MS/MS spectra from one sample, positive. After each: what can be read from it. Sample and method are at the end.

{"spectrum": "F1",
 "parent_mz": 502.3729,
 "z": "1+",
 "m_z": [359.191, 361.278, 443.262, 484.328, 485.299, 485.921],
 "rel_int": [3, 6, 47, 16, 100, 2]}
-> Tentative composition C27H52NO7+. A better scan would help confirm this. Some main peaks are unassigned, so the spectrum may be mixed. Observed at 6.8 min.

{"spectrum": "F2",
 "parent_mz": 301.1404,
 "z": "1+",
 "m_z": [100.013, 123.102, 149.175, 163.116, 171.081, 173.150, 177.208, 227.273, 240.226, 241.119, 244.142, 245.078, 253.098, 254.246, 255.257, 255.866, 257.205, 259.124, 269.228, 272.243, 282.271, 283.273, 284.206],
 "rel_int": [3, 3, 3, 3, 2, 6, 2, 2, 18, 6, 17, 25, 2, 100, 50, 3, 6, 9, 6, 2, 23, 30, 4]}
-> Tentative composition C16H22NaO4+. Observed at 7.0 min.

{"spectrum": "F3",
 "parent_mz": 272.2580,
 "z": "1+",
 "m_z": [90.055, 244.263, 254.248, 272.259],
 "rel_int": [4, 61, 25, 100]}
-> C16H34NO2+; most likely C16H33NO2 as [M+H]+. No structure assigned. Observed at 7.0 min.
Peak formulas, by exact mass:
- m/z 90.055 C3H8NO2+
- m/z 244.263 C15H34NO+ (CO lost)
- m/z 254.248 C16H32NO+ (H2O lost)
- m/z 272.259 precursor

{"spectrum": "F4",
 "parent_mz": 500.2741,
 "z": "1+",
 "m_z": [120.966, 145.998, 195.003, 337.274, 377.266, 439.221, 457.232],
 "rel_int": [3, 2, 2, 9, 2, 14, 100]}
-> A weak lead: LPE 18:2, C23H44NO7P, [M+Na]+. Observed at 7.0 min.
Peak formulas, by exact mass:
- m/z 337.274 C21H37O3+
- m/z 439.221 C21H37NaO6P+ (C2H7NO lost)
- m/z 457.232 C21H39NaO7P+ (C2H5N lost)

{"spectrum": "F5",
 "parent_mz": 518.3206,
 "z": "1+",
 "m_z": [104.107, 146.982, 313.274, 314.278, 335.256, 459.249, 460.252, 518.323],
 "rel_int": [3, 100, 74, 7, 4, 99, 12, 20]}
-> A weak lead: LPC 16:0, C24H50NO7P, [M+Na]+. Observed at 7.1 min.
Peak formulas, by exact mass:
- m/z 146.982 C2H5NaO4P+
- m/z 313.274 C19H37O3+
- m/z 459.249 C21H41NaO7P+ (C3H9N lost)
- m/z 518.323 precursor

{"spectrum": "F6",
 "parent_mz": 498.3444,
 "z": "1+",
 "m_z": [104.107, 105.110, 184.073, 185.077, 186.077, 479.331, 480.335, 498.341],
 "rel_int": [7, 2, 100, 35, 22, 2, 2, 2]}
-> Tentative composition C24H51NO7P+. What was isolated is the M+2 isotope of that ion. Observed at 7.2 min.

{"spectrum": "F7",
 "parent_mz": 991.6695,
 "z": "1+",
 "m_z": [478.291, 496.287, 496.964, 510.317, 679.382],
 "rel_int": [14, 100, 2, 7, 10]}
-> Tentative composition C48H101N2O14P2+. A better scan would help confirm this. Observed at 7.2 min.
Peak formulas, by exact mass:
- m/z 478.291 C23H45NO7P+

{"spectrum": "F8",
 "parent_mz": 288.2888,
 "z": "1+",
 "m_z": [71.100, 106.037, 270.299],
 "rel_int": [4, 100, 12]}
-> Ion formula C17H38NO2+; adduct and structure open. Observed at 7.3 min.

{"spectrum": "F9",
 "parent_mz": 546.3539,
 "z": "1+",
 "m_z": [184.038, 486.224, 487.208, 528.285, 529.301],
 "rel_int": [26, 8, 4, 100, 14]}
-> Ion formula C28H53NO7P+; adduct and structure open. A better scan would help confirm this. Some main peaks are unassigned, so the spectrum may be mixed. Observed at 7.3 min.

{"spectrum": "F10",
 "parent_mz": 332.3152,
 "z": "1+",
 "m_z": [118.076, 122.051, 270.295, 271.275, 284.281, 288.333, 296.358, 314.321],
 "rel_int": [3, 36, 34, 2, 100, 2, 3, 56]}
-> Tentative composition C19H42NO3+. A better scan would help confirm this. Some main peaks are unassigned, so the spectrum may be mixed. Observed at 7.3 min.

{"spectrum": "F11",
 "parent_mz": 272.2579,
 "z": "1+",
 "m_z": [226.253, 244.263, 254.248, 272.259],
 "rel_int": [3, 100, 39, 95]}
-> C16H34NO2+; most likely C16H33NO2 as [M+H]+. No structure assigned. Observed at 7.3 min.
Peak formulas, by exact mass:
- m/z 244.263 C15H34NO+ (CO lost)
- m/z 254.248 C16H32NO+ (H2O lost)
- m/z 272.259 precursor

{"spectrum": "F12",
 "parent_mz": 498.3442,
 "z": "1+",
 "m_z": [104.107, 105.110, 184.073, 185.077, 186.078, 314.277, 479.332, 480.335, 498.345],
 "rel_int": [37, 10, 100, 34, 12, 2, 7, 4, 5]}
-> Ion formula C24H51NO7P+; adduct and structure open. Class: Glycerophospholipids. What was isolated is the M+2 isotope of that ion. Observed at 7.4 min.

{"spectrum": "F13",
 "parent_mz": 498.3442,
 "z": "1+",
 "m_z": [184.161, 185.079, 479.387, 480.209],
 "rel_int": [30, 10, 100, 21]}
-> Ion formula C24H51NO7P+; adduct and structure open. What was isolated is the M+2 isotope of that ion. Observed at 7.4 min.

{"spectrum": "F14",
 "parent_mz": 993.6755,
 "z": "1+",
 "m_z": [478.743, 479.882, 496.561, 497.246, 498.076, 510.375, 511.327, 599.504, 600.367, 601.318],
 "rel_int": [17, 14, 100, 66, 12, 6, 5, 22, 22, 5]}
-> Ion formula C48H101N2O14P2+; adduct and structure open. What was isolated is the M+2 isotope of that ion. Observed at 7.4 min.

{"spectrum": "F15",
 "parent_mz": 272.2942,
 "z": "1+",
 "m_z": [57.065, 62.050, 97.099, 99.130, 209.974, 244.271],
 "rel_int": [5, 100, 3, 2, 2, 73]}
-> Tentative composition C17H38NO+. A better scan would help confirm this. Observed at 7.5 min.

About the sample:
Organism: Homo sapiens
Method: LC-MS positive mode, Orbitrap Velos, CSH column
Extract: modified Folch chloroform/methanol
Material: plasma
Project: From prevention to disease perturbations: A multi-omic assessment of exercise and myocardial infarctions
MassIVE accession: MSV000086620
